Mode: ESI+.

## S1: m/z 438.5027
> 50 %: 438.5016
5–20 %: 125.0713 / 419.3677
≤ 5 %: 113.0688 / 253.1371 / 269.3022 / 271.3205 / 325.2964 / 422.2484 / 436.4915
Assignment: Best ion formula, uncertain: C30H64N+. It comes off at 8.0 min.

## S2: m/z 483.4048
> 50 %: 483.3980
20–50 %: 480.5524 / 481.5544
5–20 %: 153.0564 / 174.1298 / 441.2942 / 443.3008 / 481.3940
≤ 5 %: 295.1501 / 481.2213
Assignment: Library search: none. No confident formula. It comes off at 8.6 min.

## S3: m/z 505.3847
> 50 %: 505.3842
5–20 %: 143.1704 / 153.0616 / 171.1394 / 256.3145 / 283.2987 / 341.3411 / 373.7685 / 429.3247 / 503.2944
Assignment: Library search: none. No confident formula. Small ions: 171.1394 C10H19O2+. It comes off at 8.6 min.

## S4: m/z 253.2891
> 50 %: 85.1011 [C6H13+ (C12H24 lost)]
20–50 %: 113.1331 [C8H17+ (C10H20 lost)] / 127.1482 [C9H19+ (C9H18 lost)] / 141.1648 [C10H21+ (C8H16 lost)]
5–20 %: 86.1039 / 107.0908 / 155.1101 / 195.0104 / 196.0746 / 211.2448
Assignment: Best ion formula, uncertain: C18H37+. A better scan would help confirm this. Confidence 0.84. It comes off at 8.4 min.

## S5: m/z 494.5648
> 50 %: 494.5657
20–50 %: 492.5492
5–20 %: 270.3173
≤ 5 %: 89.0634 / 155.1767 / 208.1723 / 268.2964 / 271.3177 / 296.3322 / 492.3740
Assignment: Ion formula C34H72N+; adduct and structure open. It comes off at 8.6 min.

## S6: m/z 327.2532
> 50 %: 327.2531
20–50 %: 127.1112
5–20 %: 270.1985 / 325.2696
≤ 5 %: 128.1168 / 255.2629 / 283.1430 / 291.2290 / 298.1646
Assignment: Best ion formula, uncertain: C19H35O4+. Possibly formed in the source. It comes off at 8.7 min.

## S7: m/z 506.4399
> 50 %: 171.1384 [C10H19O2+]
20–50 %: 172.1394 / 504.5561 / 506.4409 [C28H60NO6+ (precursor)]
5–20 %: 177.1175 / 225.2620 / 313.3138 / 489.4135 [C28H57O6+ (NH3 lost)] / 503.4505 / 504.3726
Assignment: Best ion formula, uncertain: C28H60NO6+. Confidence 0.59. It comes off at 8.5 min.

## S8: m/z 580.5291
> 50 %: 171.1384 [C10H19O2+]
20–50 %: 578.4983 / 580.5319 [C36H70NO4+ (precursor)]
5–20 %: 199.1681 [C12H23O2+] / 263.2441 / 280.2605 / 308.2933 [C20H38NO+] / 314.2668 / 342.3038 / 562.5165 [C36H68NO3+ (H2O lost)]
Assignment: Best ion formula, uncertain: C36H70NO4+. Confidence 0.61. It comes off at 8.9 min.

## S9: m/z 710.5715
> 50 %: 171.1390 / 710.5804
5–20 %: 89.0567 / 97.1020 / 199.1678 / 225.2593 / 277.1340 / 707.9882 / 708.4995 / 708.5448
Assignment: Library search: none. No confident formula. Small ions: 171.1390 C10H19O2+, 97.1020 C7H13+. It comes off at 8.7 min.

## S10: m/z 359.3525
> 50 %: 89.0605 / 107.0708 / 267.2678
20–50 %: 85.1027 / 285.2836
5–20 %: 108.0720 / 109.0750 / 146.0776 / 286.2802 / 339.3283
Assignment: Best ion formula, uncertain: C22H47O3+. Some main peaks are unassigned, so the spectrum may be mixed. It comes off at 8.5 min.

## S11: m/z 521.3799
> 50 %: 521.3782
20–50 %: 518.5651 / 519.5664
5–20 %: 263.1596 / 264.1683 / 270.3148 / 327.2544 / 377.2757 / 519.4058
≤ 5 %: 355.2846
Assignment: Best ion formula, uncertain: C29H54NaO6+. A better scan would help confirm this. It comes off at 9.0 min.

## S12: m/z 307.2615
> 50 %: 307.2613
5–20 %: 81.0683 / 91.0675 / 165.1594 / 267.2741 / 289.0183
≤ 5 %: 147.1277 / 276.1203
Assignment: Best ion formula, uncertain: C20H35O2+. Possibly formed in the source. It comes off at 8.1 min.

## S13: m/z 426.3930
> 50 %: 226.2175 [C14H28NO+]
20–50 %: 244.2274 [C14H30NO2+ (C12H22O lost)] / 254.2464 [C16H32NO+ (C10H20O2 lost)]
5–20 %: 227.2227 / 245.2277 / 255.2482 / 272.2578 [C16H34NO2+ (C10H18O lost)] / 282.2773 / 300.2859 / 426.3871
Assignment: Likely formula C26H51NO3 ([M+H]+, ion C26H52NO3+). Confidence 0.77. It comes off at 8.5 min.
Structure candidates for C26H51NO3 [M+H]+, most likely first: 0.04 [(3R)-1-amino-1-oxotetradecan-3-yl] dodecanoate, CCCCCCCCCCCC(=O)OC(CCCCCCCCCCC)CC(N)=O; 0.04 2-(dodecanoylamino)ethyl dodecanoate, CCCCCCCCCCCC(=O)NCCOC(=O)CCCCCCCCCCC; 0.03 2-[2-(dodecanoylamino)ethyl]dodecanoic acid, CCCCCCCCCCCC(=O)NCCC(CCCCCCCCCC)C(=O)O; 0.89 not listed

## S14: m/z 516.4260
> 50 %: 327.2552 [C19H35O4+ (C10H23NO2 lost)] / 355.2856 [C21H39O4+ (C8H19NO2 lost)]
20–50 %: 127.1095 / 356.2900
5–20 %: 92.0568 / 132.0791 / 263.1612 / 270.3122 / 294.3117 / 357.2985 [C21H41O4+ (C8H17NO2 lost)]
Assignment: Likely formula C29H54O6 ([M+NH4]+, ion C29H58NO6+). Likely class: Glycerolipids. A better scan would help confirm this. Confidence 0.92. It comes off at 9.0 min.

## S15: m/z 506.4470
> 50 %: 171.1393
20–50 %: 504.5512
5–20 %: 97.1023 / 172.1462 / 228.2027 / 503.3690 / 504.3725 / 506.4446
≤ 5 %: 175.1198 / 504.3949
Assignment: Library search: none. No confident formula. Small ions: 171.1393 C10H19O2+, 97.1023 C7H13+. It comes off at 8.5 min.

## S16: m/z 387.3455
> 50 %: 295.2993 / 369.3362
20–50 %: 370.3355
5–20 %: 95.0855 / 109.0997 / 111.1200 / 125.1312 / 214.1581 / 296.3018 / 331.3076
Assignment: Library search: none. Ranked ion formulas (unconfirmed): C23H47O4+ (44% of fragment height). The first would be C23H46O4 as [M+H]+. If C23H47O4+: fragments: 369.3362 C23H45O3+, 295.2993 C20H39O+, 95.0855 C7H11+. Precursor loses H2O to 369.3362. It comes off at 8.2 min.

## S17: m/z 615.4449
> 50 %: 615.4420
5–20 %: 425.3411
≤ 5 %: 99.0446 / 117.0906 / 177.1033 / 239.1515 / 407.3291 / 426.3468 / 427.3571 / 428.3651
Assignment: Ion formula C32H64NaO9+; adduct and structure open. This ion alone may not settle the call. It comes off at 8.0 min.

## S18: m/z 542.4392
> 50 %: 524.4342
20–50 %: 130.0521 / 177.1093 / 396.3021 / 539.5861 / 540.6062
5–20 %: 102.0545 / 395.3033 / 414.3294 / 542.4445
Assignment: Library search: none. No confident formula. Small ions: 102.0545 C4H8NO2+. It comes off at 8.1 min.

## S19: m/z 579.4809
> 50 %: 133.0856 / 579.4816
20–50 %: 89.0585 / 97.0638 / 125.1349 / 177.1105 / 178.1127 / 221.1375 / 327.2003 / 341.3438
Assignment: Best ion formula, uncertain: C32H67O8+. It comes off at 8.3 min.

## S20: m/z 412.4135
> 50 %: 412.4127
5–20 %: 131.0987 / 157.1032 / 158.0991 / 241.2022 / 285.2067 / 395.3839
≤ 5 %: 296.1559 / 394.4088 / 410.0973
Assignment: Best ion formula, uncertain: C26H54NO2+. A better scan would help confirm this. It comes off at 9.0 min.

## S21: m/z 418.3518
> 50 %: 229.1800 [C13H25O3+ (C10H23NO2 lost)]
20–50 %: 230.1826 / 383.3213
5–20 %: 155.1426 [C10H19O+] / 257.2045 / 257.2314 / 377.2112 / 384.3174
≤ 5 %: 201.1454
Assignment: Best ion formula, uncertain: C23H48NO5+. It comes off at 7.9 min.

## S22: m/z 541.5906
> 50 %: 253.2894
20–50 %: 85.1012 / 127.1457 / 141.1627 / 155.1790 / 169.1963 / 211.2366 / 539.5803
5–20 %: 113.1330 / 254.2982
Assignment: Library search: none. No confident formula. Small ions: 169.1963 C12H25+, 155.1790 C11H23+, 113.1330 C8H17+, 85.1012 C6H13+. It comes off at 8.5 min.

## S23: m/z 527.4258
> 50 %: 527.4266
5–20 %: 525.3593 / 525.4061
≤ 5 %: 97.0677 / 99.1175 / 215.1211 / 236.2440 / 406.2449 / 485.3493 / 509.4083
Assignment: Best ion formula, uncertain: C29H60NaO6+. This ion alone may not settle the call. It comes off at 8.5 min.

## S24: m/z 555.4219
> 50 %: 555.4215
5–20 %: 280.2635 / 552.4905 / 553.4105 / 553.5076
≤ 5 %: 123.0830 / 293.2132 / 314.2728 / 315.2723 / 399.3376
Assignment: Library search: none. No confident formula. It comes off at 8.5 min.

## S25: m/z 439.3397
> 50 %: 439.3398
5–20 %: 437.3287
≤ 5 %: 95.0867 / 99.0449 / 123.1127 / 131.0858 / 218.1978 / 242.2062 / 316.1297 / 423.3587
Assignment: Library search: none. No confident formula. Small ions: 131.0858 C10H11+, 99.0449 C5H7O2+, 95.0867 C7H11+. It comes off at 8.1 min.

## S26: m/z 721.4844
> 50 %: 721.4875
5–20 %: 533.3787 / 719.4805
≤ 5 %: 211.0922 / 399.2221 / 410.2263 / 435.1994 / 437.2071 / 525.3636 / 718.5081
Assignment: Best ion formula, uncertain: C39H70NaO10+. This ion alone may not settle the call. It comes off at 8.4 min.

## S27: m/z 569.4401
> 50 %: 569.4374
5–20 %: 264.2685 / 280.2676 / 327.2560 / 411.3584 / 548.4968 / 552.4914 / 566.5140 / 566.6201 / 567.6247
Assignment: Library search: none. No confident formula. It comes off at 8.6 min.

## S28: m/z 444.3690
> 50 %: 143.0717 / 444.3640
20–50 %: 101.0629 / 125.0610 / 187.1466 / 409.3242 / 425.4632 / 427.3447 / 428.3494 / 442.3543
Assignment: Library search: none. Ranked ion formulas (unconfirmed): C25H50NO5+ (37% of fragment height). The first would be C25H46O5 as [M+NH4]+. If C25H50NO5+: assigned ions: 427.3447 C25H47O5+, 143.0717 C7H11O3+, 125.0610 C7H9O2+. Precursor loses NH3 to 427.3447. It comes off at 8.1 min.

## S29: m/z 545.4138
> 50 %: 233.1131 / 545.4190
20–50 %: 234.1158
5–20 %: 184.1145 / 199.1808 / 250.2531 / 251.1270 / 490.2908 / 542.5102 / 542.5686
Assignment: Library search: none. No confident formula. It comes off at 9.0 min.

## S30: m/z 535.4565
> 50 %: 533.3814 / 535.4583 [C30H63O7+ (precursor)]
20–50 %: 177.1124 / 283.1772 [C12H27O7+]
5–20 %: 133.0866 / 189.0858 / 221.1398 / 282.2804 / 341.3421 [C22H45O2+ (C8H18O5 lost)] / 342.3365
Assignment: Likely formula C30H62O7 ([M+H]+, ion C30H63O7+). Confidence 0.79. It comes off at 8.3 min.
Structure candidates for C30H62O7 [M+H]+, most likely first: 0.21 CCCCCCCCCCCCCCCCCCOCCOCCOCCOCCOCCOCCO; 0.10 CCCCCCCCCCCCOCCOCCOCCOCCOCCOCCOCCCCCC; 0.08 CCCCCCCCCCCCCOCCOCCOCCOCCOCCOCCOCCCCC; 0.07 CCCCCCCCCCCCCCCOCCOCCOCCOCCOCCOCCOC(C)C; 0.05 CCCCCCCCCCOCCOCCOCCOCCOCCOCCOCCCCCCCC; 0.49 not listed

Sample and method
Sample origin: Homo sapiens
Instrument: maXis
Preparation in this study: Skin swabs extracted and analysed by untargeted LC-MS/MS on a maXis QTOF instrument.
Sample metadata: material: skin swab; clinical group: psoriasis
Dataset: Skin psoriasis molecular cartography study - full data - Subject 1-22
